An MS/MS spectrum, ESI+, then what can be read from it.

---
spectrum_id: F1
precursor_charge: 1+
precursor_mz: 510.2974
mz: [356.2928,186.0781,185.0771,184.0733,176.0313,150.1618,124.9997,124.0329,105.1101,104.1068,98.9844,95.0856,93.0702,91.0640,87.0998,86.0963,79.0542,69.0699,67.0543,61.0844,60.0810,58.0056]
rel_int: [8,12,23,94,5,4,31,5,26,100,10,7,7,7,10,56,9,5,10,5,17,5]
label: [null,null,null,"C5H15NO4P+","C2H11NO6P+",null,"C2H6O4P+",null,null,"C5H14NO+","H4O4P+","C7H11+","C7H9+",null,null,"C5H12N+","C6H7+","C5H9+","C5H7+",null,"C3H10N+",null]
Assignment: Tentative composition C27H45NO6P+. Another ion of the same compound would help confirm this. (p = 0.86). Retention time: 7.4 min.

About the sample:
Sample origin: Mus musculus
Instrument: Q Exactive
Study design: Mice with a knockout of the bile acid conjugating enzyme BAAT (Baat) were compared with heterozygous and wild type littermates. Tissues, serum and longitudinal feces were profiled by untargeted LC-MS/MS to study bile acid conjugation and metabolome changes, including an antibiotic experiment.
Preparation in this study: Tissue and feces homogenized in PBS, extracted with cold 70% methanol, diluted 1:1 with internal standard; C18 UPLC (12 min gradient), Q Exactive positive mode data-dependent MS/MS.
Genotype: wild type
Material: cecum
Extract: 70% methanol
Dataset: BAAT knockout mouse metabolome
